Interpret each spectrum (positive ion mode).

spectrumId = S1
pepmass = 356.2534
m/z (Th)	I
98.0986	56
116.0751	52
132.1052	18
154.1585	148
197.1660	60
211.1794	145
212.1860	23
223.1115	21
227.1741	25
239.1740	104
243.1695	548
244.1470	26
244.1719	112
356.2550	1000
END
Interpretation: Likely formula C18H33N3O4 ([M+H]+, ion C18H34N3O4+). Likely class: Carboxylic acids and derivatives. A better scan would help confirm this. Eluted at 198 s.
Peak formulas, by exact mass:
154.1585 = C10H20N+
197.1660 = C11H21N2O+
211.1794 = C12H23N2O+
227.1741 = C12H23N2O2+
239.1740 = C13H23N2O2+
243.1695 = C12H23N2O3+
356.2550 = C18H34N3O4+ precursor

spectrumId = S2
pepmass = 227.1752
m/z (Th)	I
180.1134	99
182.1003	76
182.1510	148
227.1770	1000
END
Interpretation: Composition C12H23N2O2+; not identified further. A better scan would help confirm this. Eluted at 201 s.

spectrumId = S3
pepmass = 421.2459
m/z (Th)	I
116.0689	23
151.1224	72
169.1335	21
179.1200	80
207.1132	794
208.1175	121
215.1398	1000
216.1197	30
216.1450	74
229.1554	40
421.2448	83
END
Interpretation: Likely formula C21H32N4O5 ([M+H]+, ion C21H33N4O5+). Likely class: Carboxylic acids and derivatives. Eluted at 219 s.
Peak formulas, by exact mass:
151.1224 = C9H15N2+
207.1132 = C11H15N2O2+
215.1398 = C10H19N2O3+
229.1554 = C11H21N2O3+
421.2448 = C21H33N4O5+ precursor

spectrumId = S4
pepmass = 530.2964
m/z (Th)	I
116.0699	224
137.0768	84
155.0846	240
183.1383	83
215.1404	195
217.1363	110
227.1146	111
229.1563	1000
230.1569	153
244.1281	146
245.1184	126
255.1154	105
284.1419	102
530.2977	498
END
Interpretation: Low-mass fragments fit 116.0699 C5H10NO2+. Formula: undetermined. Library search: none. Eluted at 220 s.

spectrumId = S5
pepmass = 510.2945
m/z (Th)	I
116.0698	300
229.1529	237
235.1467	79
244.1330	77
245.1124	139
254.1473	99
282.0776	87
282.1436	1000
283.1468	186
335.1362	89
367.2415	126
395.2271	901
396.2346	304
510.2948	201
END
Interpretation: Low-mass fragments fit 116.0698 C5H10NO2+. Formula: undetermined. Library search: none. Eluted at 222 s.

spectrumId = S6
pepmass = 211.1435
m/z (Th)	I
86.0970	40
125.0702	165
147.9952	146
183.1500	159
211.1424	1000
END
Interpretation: Likely formula C11H18N2O2 ([M+H]+, ion C11H19N2O2+). Eluted at 223 s.
Structure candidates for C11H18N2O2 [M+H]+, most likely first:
Cyclo(proline-leucine), CC(C)CC1NC(=O)C2CCCN2C1=O, p=36%
none of these, p=64%
Peak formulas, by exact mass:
86.0970 = C5H12N+
125.0702 = C6H9N2O+ (C5H10O lost)
183.1500 = C10H19N2O+ (CO lost)
211.1424 = C11H19N2O2+ precursor

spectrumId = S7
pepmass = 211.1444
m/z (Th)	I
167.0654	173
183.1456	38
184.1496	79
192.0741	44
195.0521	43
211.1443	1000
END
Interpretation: Composition C11H19N2O2+; not identified further. A better scan would help confirm this. Eluted at 233 s.

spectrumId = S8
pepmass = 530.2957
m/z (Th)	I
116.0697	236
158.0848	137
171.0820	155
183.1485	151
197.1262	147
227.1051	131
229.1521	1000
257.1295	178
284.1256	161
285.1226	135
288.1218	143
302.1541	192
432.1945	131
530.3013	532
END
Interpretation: Low-mass fragments fit 116.0697 C5H10NO2+. Formula: undetermined. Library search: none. Eluted at 248 s.

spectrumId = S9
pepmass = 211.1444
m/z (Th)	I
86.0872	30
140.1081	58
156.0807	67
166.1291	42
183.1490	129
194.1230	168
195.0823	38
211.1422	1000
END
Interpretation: Composition C11H19N2O2+; not identified further. A better scan would help confirm this. Eluted at 249 s.

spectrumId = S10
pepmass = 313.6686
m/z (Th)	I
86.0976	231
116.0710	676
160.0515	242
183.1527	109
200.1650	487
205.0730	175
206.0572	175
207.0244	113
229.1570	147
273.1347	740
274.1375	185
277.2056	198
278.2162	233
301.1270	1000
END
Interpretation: Low-mass fragments fit 86.0976 C5H12N+. Formula: undetermined. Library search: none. Eluted at 251 s.

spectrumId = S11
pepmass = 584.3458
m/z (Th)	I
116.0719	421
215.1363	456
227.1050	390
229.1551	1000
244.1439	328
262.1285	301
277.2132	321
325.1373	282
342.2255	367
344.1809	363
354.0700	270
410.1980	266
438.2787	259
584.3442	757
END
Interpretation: Low-mass fragments fit 116.0719 C5H10NO2+. Formula: undetermined. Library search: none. Eluted at 261 s.

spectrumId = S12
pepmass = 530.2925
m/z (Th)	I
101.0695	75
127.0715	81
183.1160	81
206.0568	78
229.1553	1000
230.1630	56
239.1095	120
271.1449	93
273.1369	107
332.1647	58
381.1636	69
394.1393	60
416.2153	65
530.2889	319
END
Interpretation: Low-mass fragments fit 101.0695 C4H9N2O+. Formula: undetermined. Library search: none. Eluted at 262 s.

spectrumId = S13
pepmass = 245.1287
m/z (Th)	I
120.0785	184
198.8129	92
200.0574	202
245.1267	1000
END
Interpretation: Tentative composition C14H17N2O2+. Eluted at 263 s.

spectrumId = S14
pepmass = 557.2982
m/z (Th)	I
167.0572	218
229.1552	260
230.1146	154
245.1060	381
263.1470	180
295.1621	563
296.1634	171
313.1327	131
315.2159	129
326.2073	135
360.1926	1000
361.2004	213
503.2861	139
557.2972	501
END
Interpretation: Likely formula C29H40N4O7 ([M+H]+, ion C29H41N4O7+). A better scan would help confirm this. Eluted at 270 s.
Peak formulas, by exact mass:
167.0572 = C6H7N4O2+
229.1552 = C11H21N2O3+
313.1327 = C16H17N4O3+
503.2861 = C26H39N4O6+ (C3H2O lost)
557.2972 = C29H41N4O7+ precursor

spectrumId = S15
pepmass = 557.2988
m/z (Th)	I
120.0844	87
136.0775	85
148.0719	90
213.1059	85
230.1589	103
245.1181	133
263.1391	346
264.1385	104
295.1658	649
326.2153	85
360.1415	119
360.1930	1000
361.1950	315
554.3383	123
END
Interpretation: Likely formula C29H40N4O7 ([M+H]+, ion C29H41N4O7+). A better scan would help confirm this. Eluted at 272 s.
Peak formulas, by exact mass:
148.0719 = C4H10N3O3+
213.1059 = C6H17N2O6+
245.1181 = C15H17O3+
263.1391 = C14H19N2O3+
264.1385 = C18H18NO+
326.2153 = C14H32NO7+
360.1415 = C19H22NO6+

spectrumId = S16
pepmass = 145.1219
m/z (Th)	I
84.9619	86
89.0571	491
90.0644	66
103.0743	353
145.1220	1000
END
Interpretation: Likely formula C8H16O2 ([M+H]+, ion C8H17O2+). Eluted at 276 s.

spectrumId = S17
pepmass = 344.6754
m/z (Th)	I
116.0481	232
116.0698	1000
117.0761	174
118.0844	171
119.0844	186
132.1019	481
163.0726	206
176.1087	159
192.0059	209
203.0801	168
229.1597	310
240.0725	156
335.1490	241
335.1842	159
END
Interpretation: Low-mass fragments fit 118.0844 C5H12NO2+, 116.0698 C5H10NO2+. Formula: undetermined. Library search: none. Eluted at 280 s.

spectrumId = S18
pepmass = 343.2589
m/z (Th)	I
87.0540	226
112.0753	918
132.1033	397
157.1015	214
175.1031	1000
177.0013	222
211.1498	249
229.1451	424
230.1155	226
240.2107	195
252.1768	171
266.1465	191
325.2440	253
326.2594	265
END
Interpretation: Low-mass fragments fit 132.1033 C6H14NO2+, 87.0540 C3H7N2O+. Formula: undetermined. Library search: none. Eluted at 283 s.

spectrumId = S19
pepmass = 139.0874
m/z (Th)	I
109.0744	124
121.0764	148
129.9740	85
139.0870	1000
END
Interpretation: Tentative composition C7H11N2O+. Eluted at 286 s.
Peak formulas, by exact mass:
109.0744 = C6H9N2+ (CH2O lost)
121.0764 = C7H9N2+ (H2O lost)
139.0870 = C7H11N2O+ precursor

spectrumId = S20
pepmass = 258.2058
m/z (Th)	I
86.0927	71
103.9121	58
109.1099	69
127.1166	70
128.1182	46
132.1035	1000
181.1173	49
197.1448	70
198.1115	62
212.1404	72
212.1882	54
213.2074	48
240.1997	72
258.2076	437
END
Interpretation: Likely formula C14H27NO3 ([M+H]+, ion C14H28NO3+). Likely class: Carboxylic acids and derivatives. A better scan would help confirm this. Eluted at 298 s.
Peak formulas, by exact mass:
132.1035 = C6H14NO2+
258.2076 = C14H28NO3+ precursor

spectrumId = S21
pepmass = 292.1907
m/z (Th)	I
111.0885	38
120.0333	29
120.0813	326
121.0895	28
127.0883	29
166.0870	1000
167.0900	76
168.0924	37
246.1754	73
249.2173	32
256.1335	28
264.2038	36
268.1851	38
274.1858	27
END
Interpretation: Likely formula C17H25NO3 ([M+H]+, ion C17H26NO3+). A better scan would help confirm this. Eluted at 303 s.
Structure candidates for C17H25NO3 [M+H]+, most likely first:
Phe-C8:0, CCCCCCCC(=O)NC(Cc1ccccc1)C(=O)O, p=23%
CC(C)CCCCC(=O)NC(Cc1ccccc1)C(=O)O (in silico), p=5%
CCC(C)CCCC(=O)NC(Cc1ccccc1)C(=O)O (in silico), p=3%
none of these, p=69%
Peak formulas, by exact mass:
120.0813 = C8H10N+
166.0870 = C9H12NO2+

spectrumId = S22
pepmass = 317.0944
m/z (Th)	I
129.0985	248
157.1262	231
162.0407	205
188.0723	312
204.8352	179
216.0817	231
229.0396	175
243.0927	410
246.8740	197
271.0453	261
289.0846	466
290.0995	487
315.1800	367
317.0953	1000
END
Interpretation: Tentative composition C19H13N2O3+. A better scan would help confirm this. Eluted at 304 s.

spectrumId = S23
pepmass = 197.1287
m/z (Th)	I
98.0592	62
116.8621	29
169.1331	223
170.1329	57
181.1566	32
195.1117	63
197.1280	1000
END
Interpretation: Tentative composition C10H17N2O2+. Eluted at 311 s.
Peak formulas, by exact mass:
98.0592 = C5H8NO+ (C5H9NO lost)
169.1331 = C9H17N2O+ (CO lost)
197.1280 = C10H17N2O2+ precursor

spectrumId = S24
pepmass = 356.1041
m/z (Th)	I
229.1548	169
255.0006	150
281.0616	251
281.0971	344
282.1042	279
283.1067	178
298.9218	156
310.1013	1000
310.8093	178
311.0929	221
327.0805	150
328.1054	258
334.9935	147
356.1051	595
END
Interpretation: Composition C21H14N3O3+; not identified further. A better scan would help confirm this. Eluted at 312 s.

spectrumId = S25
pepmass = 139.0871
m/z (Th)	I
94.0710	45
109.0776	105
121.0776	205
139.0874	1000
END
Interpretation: Likely formula C7H10N2O ([M+H]+, ion C7H11N2O+). A better scan would help confirm this. Eluted at 320 s.
Structure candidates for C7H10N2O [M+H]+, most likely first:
3-cyclopropyl-4,5-dihydro-1H-pyrazole-5-carbaldehyde, O=CC1CC(C2CC2)=NN1, p=25%
(5-cyclopropyl-1H-imidazol-2-yl)methanol, OCc1ncc(C2CC2)[nH]1, p=11%
(3,5-dimethylpyridazin-4-yl)methanol, Cc1cnnc(C)c1CO, p=7%
2-(6-methylpyrazin-2-yl)ethanol, Cc1cncc(CCO)n1, p=3%
none of these, p=54%
Peak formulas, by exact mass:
109.0776 = C6H9N2+ (CH2O lost)
121.0776 = C7H9N2+ (H2O lost)
139.0874 = C7H11N2O+ precursor

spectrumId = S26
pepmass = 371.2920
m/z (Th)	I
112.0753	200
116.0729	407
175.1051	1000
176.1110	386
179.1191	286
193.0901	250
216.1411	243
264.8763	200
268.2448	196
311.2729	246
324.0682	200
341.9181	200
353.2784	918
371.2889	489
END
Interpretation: Tentative composition C20H39N2O4+. A better scan would help confirm this. Much of the strong signal is not assigned to this ion. Eluted at 323 s.

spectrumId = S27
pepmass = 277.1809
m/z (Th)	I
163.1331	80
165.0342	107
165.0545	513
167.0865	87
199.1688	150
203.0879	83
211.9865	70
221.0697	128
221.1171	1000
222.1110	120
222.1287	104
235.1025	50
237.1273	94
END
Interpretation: Tentative composition C17H25O3+. A better scan would help confirm this. Eluted at 337 s.
Peak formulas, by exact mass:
163.1331 = C8H19O3+
165.0545 = C9H9O3+
221.1171 = C13H17O3+ (C4H8 lost)

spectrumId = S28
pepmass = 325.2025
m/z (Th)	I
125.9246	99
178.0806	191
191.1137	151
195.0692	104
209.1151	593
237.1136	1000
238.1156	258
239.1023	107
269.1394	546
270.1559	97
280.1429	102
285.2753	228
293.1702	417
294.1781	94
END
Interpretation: Likely formula C18H28O5 ([M+H]+, ion C18H29O5+). A better scan would help confirm this. Eluted at 337 s.
Peak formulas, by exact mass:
209.1151 = C12H17O3+
237.1136 = C13H17O4+ (C5H12O lost)
269.1394 = C14H21O5+ (C4H8 lost)

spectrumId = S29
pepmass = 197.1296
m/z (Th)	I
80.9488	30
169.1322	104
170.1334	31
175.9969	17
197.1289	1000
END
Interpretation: Likely formula C10H16N2O2 ([M+H]+, ion C10H17N2O2+). A better scan would help confirm this. Eluted at 338 s.
Peak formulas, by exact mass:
169.1322 = C9H17N2O+ (CO lost)
197.1289 = C10H17N2O2+ precursor

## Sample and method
Source: Staphylococcus epidermidis
MS platform: maXis
Sample metadata: material: bacterial culture supernatant extract; setting: healthy human skin isolate; extract: methanol; medium: Tryptic Soy Broth
Title: Staphylococcus healthy skin isolates
Repository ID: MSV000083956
